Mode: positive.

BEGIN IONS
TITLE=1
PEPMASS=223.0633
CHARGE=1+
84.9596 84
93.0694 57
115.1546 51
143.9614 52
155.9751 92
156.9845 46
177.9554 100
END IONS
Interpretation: Reads as inorganic or metal-containing ion. A better scan would help confirm this. Estimated probability 0.78. Observed at 456 s.

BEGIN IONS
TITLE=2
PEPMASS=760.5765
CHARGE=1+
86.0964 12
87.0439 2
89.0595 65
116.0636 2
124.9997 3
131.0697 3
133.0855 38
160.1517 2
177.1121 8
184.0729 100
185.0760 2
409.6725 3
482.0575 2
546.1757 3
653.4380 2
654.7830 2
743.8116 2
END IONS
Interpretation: By mass alone: 133.0855 C6H13O3+, 89.0595 C4H9O2+, 86.0964 C5H12N+. Often a marker: 133.0855 (polyethylene glycol unit), 89.0595 (polyethylene glycol unit); isomers are possible. Observed at 457 s.

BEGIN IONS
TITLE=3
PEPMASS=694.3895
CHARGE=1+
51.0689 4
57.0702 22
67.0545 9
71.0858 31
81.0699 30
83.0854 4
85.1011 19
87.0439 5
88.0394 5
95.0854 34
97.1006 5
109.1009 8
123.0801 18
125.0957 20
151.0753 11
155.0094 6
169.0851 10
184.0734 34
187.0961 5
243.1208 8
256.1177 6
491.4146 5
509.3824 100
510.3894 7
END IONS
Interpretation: By mass alone: 151.0753 C9H11O2+, 125.0957 C8H13O+, 123.0801 C8H11O+, 109.1009 C8H13+, 97.1006 C7H13+, 95.0854 C7H11+, 88.0394 C3H6NO2+, 87.0439 C4H7O2+, 85.1011 C6H13+, 81.0699 C6H9+, 71.0858 C5H11+, 67.0545 C5H7+, 57.0702 C4H9+. Observed at 457 s.

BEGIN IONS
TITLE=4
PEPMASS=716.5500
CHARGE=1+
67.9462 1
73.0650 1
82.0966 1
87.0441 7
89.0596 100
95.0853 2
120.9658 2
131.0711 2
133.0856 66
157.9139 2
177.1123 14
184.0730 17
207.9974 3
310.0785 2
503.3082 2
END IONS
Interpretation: Ion C36H78NO12+, likely [M+NH4]+ of C36H74O12; structure open. Likely class: Organooxygen compounds. Estimated probability 0.75. Observed at 459 s.
Peak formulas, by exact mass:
- m/z 87.0441 C4H7O2+
- m/z 89.0596 C4H9O2+
- m/z 133.0856 C6H13O3+
- m/z 177.1123 C8H17O4+
- m/z 184.0730 C9H12O4+•
Possible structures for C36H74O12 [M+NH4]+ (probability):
- CCCCCCCCCCCCCCOCCOCCOCCOCCOCCOCCOCCOCCOCCOCCOCCO 46%
- not listed 54%

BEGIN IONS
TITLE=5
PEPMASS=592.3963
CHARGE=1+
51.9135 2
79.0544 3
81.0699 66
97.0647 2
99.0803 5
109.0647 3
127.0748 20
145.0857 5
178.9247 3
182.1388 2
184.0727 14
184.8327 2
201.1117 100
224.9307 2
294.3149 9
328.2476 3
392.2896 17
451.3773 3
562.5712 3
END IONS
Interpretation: Ion C30H59NO8P+, likely [M+H]+ of C30H58NO8P; structure open. Estimated probability 0.71. Observed at 460 s.
Peak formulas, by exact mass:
- m/z 81.0699 C6H9+
- m/z 99.0803 C6H11O+
- m/z 127.0748 C7H11O2+
- m/z 145.0857 C7H13O3+
- m/z 184.0727 C5H15NO4P+
- m/z 201.1117 C10H17O4+
- m/z 294.3149 C20H40N+

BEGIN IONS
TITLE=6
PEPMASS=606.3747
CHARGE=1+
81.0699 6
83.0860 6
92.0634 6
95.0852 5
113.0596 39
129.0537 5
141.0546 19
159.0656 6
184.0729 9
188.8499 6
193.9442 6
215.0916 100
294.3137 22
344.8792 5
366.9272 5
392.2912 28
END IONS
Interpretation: Tentatively the lipid LPS 24:2 (C30H56NO9P, [M+H]+). A better scan would help confirm this. Estimated probability 0.62. Observed at 460 s.
Peak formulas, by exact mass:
- m/z 81.0699 C6H9+
- m/z 83.0860 C6H11+
- m/z 95.0852 C7H11+
- m/z 113.0596 C6H9O2+
- m/z 129.0537 C6H9O3+
- m/z 141.0546 C7H9O3+
- m/z 159.0656 C7H11O4+
- m/z 184.0729 C5H15NO4P+
- m/z 215.0916 C10H15O5+
- m/z 392.2912 C20H43NO4P+

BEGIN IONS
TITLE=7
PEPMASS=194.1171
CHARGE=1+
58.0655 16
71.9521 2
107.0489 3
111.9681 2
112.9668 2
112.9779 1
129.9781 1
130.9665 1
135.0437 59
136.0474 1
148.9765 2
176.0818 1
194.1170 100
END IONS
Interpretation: Tentatively (4-carboxyphenyl)methyl-trimethylazanium, C[N+](C)(C)Cc1ccc(C(=O)O)cc1 (C11H16NO2, [M]+). Estimated probability 0.58. Observed at 460 s.
Peak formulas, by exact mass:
- m/z 58.0655 C3H8N+
- m/z 107.0489 C7H7O+ loss of C4H9NO
- m/z 135.0437 C8H7O2+ loss of C3H9N
- m/z 194.1170 precursor
Possible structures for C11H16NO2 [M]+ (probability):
- (4-carboxyphenyl)methyl-trimethylazanium, C[N+](C)(C)Cc1ccc(C(=O)O)cc1 58%
- (3-carboxyphenyl)methyl-trimethylazanium, C[N+](C)(C)Cc1cccc(C(=O)O)c1 6%
- not listed 36%

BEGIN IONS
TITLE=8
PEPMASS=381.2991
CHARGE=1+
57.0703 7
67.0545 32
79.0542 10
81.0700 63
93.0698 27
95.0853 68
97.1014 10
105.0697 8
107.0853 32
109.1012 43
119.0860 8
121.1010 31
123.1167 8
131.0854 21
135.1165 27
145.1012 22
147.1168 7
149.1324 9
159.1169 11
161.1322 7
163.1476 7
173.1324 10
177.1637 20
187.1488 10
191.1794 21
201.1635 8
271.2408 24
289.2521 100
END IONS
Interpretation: Ion C23H41O4+, likely [M+H]+ of C23H40O4; structure open. Estimated probability 0.97. Observed at 460 s.
Peak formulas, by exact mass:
- m/z 57.0703 C4H9+
- m/z 67.0545 C5H7+
- m/z 79.0542 C6H7+
- m/z 81.0700 C6H9+
- m/z 93.0698 C7H9+
- m/z 95.0853 C7H11+
- m/z 97.1014 C7H13+
- m/z 105.0697 C8H9+
- m/z 107.0853 C8H11+
- m/z 109.1012 C8H13+
- m/z 119.0860 C9H11+
- m/z 121.1010 C9H13+
- m/z 123.1167 C9H15+
- m/z 131.0854 C10H11+
- m/z 135.1165 C10H15+
- m/z 145.1012 C11H13+
- m/z 147.1168 C11H15+
- m/z 149.1324 C11H17+
- m/z 159.1169 C12H15+
- m/z 161.1322 C12H17+
- m/z 163.1476 C12H19+
- m/z 173.1324 C13H17+
- m/z 177.1637 C13H21+
- m/z 187.1488 C14H19+
- m/z 191.1794 C14H23+
- m/z 201.1635 C15H21+
- m/z 271.2408 C20H31+
- m/z 289.2521 C20H33O+ loss of C3H8O3

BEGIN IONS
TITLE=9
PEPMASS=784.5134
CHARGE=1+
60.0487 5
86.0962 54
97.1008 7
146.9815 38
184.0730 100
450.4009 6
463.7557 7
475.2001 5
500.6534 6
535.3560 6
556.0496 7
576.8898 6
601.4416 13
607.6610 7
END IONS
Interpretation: Tentatively the lipid PC 34:5;O2 (C42H74NO10P, [M+H]+). A better scan would help confirm this. Estimated probability 0.55. Observed at 461 s.
Peak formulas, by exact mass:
- m/z 86.0962 C5H12N+
- m/z 97.1008 C7H13+
- m/z 184.0730 C5H15NO4P+
- m/z 601.4416 C30H66O9P+

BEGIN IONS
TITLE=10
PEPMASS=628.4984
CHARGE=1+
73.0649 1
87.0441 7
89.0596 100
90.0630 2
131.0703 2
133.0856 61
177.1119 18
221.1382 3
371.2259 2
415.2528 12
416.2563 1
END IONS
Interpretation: [M+NH4]+ of C32H66O10; a weak lead is CCCCCCCCCCCCCCOCCOCCOCCOCCOCCOCCOCCOCCOCCO or something close to it. Estimated probability 0.66. Observed at 462 s.
Peak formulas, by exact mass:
- m/z 87.0441 C4H7O2+
- m/z 89.0596 C4H9O2+
- m/z 133.0856 C6H13O3+
- m/z 177.1119 C8H17O4+
- m/z 415.2528 C18H39O10+
Possible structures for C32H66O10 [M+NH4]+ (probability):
- CCCCCCCCCCCCCCOCCOCCOCCOCCOCCOCCOCCOCCOCCO 66%
- not listed 34%

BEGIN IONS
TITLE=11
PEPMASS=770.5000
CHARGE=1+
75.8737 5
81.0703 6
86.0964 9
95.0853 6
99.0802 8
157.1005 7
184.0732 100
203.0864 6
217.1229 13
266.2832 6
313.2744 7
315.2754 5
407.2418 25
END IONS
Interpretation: By mass alone: 157.1005 C12H13+, 99.0802 C6H11O+, 95.0853 C7H11+, 86.0964 C5H12N+, 81.0703 C6H9+. Observed at 463 s.

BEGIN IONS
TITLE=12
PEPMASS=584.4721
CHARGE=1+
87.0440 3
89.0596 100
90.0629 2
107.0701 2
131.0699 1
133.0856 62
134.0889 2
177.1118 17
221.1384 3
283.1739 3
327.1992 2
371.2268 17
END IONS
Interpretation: [M+NH4]+ of C30H62O9; a weak lead is CCCCCCCCCCCCCCOCCOCCOCCOCCOCCOCCOCCOCCO or something close to it. Estimated probability 0.60. Observed at 463 s.
Peak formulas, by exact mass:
- m/z 89.0596 C4H9O2+
- m/z 133.0856 C6H13O3+
- m/z 177.1118 C8H17O4+
- m/z 371.2268 C16H35O9+
Possible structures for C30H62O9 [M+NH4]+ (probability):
- CCCCCCCCCCCCCCOCCOCCOCCOCCOCCOCCOCCOCCO 60%
- not listed 40%

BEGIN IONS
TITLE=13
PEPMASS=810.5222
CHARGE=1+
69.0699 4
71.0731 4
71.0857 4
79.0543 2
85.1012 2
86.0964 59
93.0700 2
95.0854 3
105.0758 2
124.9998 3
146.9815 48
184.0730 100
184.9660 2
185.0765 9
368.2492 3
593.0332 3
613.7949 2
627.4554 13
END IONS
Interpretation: Ion C44H77NO10P+, likely [M+H]+ of C44H76NO10P; structure open. Estimated probability 0.88. Observed at 464 s.
Peak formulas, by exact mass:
- m/z 86.0964 C5H12N+
- m/z 184.0730 C5H15NO4P+
Possible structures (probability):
- CCCCCCCCCCCCCCCC(=O)OCC(COP(=O)([O-])OCC[N+](C)(C)C)OC(=O)CCCC=CCC1C=CC(=O)C1=CC1OC1CCCCC as [M+H]+ 4%
- CCCCCC=CC=CC(=O)CCCCCCCC(=O)OC(COC(=O)CCCCCCCCc1oc(CCC)c(C)c1C)COP(=O)(O)OCC[N+](C)(C)C as [M+H]+ 3%
- CCC=CCC(O)C=CC=CCCCCCCCC(=O)OC(COC(=O)CCCCCCCCc1oc(CCC)c(C)c1C)COP(=O)(O)OCC[N+](C)(C)C as [M+H]+ 3%
- CCC=CCC(O)C=CC=CCCCCCCCC(=O)OCC(COP(=O)(O)OCC[N+](C)(C)C)OC(=O)CCCCCCCCc1oc(CCC)c(C)c1C as [M+H]+ 3%
- not listed 87%

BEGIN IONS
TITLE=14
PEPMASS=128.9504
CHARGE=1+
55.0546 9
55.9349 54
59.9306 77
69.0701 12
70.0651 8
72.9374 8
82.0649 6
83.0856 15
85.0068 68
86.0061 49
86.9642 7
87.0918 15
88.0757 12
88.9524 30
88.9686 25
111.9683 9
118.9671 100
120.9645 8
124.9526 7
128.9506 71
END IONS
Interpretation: Reads as inorganic or metal-containing ion. Estimated probability 0.80. Observed at 464 s.

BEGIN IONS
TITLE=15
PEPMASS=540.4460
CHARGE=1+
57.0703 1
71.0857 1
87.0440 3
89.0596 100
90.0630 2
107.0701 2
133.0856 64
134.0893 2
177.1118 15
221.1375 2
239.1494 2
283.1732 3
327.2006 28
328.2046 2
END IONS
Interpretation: [M+NH4]+ of C28H58O8; a weak lead is CCCCCCCCCCCCCCOCCOCCOCCOCCOCCOCCOCCO or something close to it. Estimated probability 0.61. Observed at 465 s.
Peak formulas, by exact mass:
- m/z 327.2006 C14H31O8+
Possible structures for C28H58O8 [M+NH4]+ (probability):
- CCCCCCCCCCCCCCOCCOCCOCCOCCOCCOCCOCCO 61%
- not listed 39%

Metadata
Organism: Mus musculus
Acquired on: Q Exactive
Preparation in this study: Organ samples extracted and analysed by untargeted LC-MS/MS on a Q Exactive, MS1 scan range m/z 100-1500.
This injection: sex: female; material: lung
Title: ABX 3D Mouse Plates 22-28
Tags: 3DMouse
